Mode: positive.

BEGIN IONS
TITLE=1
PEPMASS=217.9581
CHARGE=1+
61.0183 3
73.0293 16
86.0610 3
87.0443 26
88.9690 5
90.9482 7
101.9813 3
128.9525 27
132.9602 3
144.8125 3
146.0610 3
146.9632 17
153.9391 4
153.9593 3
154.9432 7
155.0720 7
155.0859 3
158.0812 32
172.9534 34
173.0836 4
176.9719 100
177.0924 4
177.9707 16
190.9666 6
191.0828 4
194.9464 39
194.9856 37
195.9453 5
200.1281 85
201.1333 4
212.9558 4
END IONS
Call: Reads as inorganic or metal-containing ion. Elutes at 3.1 min.

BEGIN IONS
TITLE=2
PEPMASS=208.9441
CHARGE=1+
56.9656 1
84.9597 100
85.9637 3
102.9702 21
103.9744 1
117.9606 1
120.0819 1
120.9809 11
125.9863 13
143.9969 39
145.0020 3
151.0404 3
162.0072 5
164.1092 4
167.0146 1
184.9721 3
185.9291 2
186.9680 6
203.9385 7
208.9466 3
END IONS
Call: Reads as inorganic or metal-containing ion. Elutes at 3.1 min.

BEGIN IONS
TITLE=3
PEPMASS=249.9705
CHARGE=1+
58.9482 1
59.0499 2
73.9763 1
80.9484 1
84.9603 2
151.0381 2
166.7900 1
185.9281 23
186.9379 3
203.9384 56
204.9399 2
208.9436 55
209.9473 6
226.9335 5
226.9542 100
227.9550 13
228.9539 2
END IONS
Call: Reads as inorganic or metal-containing ion. Elutes at 3.1 min.

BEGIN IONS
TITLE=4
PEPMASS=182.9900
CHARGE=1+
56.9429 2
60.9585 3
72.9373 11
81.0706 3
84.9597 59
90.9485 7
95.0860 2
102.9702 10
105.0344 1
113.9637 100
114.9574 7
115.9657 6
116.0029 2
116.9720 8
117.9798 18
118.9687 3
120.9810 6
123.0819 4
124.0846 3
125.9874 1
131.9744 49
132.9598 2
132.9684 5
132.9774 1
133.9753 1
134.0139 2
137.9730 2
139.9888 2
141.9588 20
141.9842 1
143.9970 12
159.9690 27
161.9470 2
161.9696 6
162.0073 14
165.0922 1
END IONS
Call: Reads as inorganic or metal-containing ion. Elutes at 3.1 min.

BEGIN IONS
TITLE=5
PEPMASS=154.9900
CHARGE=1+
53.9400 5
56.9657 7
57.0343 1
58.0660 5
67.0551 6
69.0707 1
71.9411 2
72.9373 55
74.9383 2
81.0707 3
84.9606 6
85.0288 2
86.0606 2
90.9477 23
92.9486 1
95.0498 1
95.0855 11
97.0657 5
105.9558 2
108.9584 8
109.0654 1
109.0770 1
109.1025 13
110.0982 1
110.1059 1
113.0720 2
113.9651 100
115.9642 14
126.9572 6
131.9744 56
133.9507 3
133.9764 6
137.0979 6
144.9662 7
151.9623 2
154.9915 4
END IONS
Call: Reads as inorganic or metal-containing ion. Elutes at 3.1 min.

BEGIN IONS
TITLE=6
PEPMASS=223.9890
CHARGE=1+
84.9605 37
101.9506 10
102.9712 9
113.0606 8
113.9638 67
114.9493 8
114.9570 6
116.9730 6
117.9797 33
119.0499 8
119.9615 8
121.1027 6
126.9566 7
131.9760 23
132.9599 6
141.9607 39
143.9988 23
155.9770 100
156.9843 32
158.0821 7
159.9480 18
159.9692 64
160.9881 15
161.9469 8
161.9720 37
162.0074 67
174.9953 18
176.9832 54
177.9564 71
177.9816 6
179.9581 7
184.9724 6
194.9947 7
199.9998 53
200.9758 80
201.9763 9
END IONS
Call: Reads as inorganic or metal-containing ion. Elutes at 3.1 min.

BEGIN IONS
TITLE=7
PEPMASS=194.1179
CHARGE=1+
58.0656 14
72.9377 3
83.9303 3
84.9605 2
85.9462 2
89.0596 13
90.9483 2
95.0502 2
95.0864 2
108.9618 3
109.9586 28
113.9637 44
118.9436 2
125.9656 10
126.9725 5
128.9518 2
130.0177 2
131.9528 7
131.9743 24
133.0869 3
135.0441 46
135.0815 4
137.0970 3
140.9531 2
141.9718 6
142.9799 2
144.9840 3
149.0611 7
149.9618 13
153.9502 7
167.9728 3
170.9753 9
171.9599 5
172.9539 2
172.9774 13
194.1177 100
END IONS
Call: Losses from the precursor: C2H7N to 149.0611, C3H9N to 135.0441. Best ion formula, uncertain: C11H16NO2+. Elutes at 3.1 min.

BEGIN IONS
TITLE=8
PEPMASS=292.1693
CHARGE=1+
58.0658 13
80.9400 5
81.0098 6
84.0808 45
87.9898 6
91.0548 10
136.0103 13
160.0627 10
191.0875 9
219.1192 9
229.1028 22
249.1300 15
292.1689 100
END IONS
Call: Best ion formula, uncertain: C20H22NO+. This scan alone may not settle the call. Elutes at 3.1 min.

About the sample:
Instrument: Q Exactive
Preparation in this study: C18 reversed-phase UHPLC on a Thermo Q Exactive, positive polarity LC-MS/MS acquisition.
Sample: run type: standard; method: C18 RP-UHPLC, positive mode, Q Exactive
Dataset: ONR HumanStudy
Accession: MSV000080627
